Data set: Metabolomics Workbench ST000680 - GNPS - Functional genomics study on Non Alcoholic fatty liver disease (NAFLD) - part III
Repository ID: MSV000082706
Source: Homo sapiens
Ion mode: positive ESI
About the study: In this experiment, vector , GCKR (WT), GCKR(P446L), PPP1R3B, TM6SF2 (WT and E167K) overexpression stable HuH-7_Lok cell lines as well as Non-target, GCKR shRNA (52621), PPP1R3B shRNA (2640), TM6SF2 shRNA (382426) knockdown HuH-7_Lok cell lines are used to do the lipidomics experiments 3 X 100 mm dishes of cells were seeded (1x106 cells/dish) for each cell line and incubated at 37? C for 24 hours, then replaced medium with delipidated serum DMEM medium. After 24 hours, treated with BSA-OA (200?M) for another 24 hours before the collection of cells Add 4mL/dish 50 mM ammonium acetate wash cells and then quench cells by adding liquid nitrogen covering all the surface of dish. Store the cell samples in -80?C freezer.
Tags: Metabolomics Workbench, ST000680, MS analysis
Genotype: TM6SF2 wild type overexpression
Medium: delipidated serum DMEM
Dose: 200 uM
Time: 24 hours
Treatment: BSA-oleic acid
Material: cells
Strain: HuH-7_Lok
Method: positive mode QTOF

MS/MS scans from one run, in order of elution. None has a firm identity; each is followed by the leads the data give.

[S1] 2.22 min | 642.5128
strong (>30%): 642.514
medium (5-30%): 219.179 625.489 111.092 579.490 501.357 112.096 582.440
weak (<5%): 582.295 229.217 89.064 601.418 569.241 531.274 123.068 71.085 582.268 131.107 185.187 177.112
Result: Low-mass fragments fit 131.107 C7H15O2+, 111.092 C6H11N2+, 71.085 C5H11+.

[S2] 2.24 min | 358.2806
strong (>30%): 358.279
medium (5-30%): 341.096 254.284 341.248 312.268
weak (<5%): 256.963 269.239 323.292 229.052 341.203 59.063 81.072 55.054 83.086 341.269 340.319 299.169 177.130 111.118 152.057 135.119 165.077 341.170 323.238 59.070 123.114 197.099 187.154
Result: Best ion formula, uncertain: C20H40NO2S+.

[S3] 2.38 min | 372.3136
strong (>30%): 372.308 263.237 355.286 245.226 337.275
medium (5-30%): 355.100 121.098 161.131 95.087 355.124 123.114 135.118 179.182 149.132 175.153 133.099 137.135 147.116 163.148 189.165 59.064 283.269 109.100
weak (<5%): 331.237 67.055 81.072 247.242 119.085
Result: Precursor loses NH3 to 355.286, H2O + NH3 to 337.275. Low-mass fragments fit 163.148 C12H19+, 149.132 C11H17+, 147.116 C11H15+.

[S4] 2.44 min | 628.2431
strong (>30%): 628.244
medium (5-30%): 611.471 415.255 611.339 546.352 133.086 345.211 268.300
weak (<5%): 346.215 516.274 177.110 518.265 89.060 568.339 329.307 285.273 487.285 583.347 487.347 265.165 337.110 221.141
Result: Low-mass fragments fit 133.086 C6H13O3+, 89.060 C4H9O2+. Possible markers: 133.086 (polyethylene glycol unit).

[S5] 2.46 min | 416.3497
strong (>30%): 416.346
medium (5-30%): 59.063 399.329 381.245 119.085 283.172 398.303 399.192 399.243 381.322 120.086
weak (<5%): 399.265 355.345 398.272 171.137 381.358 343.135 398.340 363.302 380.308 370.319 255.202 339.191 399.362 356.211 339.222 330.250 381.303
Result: Precursor loses H2O to 398.340. Low-mass fragments fit 119.085 C9H11+.

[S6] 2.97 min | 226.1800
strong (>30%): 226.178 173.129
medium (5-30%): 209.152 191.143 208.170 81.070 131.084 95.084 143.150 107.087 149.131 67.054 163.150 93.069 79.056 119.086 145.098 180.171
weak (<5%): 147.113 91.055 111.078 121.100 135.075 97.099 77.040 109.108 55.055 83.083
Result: Precursor loses NH3 to 209.152, H2O to 208.170, H2O + NH3 to 191.143. Low-mass fragments fit 93.069 C7H9+, 81.070 C6H9+, 67.054 C5H7+.

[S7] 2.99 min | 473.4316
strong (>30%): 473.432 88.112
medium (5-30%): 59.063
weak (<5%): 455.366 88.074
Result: Low-mass fragments fit 88.112 C5H14N+. Candidate ion formulas, none certain: C27H57N2O4+, score 0.39.

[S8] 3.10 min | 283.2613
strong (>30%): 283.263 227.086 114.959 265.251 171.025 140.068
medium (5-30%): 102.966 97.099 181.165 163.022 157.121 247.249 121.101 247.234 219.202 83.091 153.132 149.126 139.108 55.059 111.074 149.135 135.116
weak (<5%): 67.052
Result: Precursor loses H2O to 265.251.

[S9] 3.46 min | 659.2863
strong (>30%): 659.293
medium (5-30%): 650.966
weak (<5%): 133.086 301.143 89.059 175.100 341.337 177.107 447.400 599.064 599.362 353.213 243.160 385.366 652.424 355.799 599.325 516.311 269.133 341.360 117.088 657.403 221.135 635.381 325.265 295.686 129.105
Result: Low-mass fragments fit 133.086 C6H13O3+, 89.059 C4H9O2+. Possible markers: 133.086 (polyethylene glycol unit).

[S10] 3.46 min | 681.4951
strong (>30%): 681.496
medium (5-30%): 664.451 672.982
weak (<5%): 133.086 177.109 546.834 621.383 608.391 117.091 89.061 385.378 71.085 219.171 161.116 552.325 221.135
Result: Low-mass fragments fit 133.086 C6H13O3+, 117.091 C6H13O2+, 71.085 C5H11+. Possible markers: 133.086 (polyethylene glycol unit).

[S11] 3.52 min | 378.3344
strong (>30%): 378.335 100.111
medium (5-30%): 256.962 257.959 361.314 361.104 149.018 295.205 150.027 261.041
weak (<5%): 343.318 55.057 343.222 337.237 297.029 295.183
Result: Best ion formula, uncertain: C22H45NNaO2+. This ion alone may not settle the call.

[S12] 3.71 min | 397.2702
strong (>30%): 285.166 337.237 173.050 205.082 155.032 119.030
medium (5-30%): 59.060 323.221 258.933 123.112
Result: Best ion formula, uncertain: C21H42KO4+. This ion alone may not settle the call.

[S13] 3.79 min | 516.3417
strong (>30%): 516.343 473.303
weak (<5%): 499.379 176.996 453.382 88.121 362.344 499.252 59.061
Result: Best ion formula, uncertain: C25H52NNaO6P+. A better scan would help confirm this.

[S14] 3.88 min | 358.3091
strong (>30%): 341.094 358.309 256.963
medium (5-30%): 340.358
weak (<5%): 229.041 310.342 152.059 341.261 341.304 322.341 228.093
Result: Best ion formula, uncertain: C22H41NNaO+. This ion alone may not settle the call.

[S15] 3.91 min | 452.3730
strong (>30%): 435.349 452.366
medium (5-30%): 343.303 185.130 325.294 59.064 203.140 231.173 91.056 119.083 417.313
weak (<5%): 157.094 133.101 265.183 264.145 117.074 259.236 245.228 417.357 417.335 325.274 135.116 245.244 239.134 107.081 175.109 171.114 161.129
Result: Ion formula C27H50NO4+; adduct and structure open.

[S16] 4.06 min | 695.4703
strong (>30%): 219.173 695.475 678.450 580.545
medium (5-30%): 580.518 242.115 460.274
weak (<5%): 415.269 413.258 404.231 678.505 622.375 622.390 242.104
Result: Best ion formula, uncertain: C40H63N4O6+.
Assigned peaks: m/z 678.450 C40H60N3O6+ loss of NH3 | m/z 695.475 C40H63N4O6+ precursor

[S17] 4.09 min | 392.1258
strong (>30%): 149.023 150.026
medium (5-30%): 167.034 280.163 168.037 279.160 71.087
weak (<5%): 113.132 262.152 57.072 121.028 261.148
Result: Candidate ion formulas, none certain: C16H21F3N3O3S+, score 0.21.

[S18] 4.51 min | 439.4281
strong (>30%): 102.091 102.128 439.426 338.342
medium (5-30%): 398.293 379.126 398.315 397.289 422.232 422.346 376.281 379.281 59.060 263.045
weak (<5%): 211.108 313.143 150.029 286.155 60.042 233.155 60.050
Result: Low-mass fragments fit 102.128 C6H16N+, 102.091 C5H12NO+, 59.060 C2H7N2+. Candidate ion formulas, none certain: C27H55N2O2+, score 0.17.

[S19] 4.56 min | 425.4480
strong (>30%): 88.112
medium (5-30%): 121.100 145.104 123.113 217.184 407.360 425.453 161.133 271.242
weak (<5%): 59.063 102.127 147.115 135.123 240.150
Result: Low-mass fragments fit 88.112 C5H14N+. Candidate ion formulas, none certain: C27H57N2O+, score 0.16.
